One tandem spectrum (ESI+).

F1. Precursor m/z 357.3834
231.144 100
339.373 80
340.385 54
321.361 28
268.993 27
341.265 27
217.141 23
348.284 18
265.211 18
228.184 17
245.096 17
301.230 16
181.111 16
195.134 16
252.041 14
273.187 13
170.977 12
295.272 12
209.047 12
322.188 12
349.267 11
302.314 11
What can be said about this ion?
Losses from the precursor: H2O to 339.373. tR 31.2 min.

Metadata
Species: Homo sapiens
Acquired on: LTQ Orbitrap Velos
Material: Calu-3 2B4 cells
Time: 7 hours
Method: lipidomics, positive mode
Treatment: MERS-CoV delta4b mutant infection
Dataset: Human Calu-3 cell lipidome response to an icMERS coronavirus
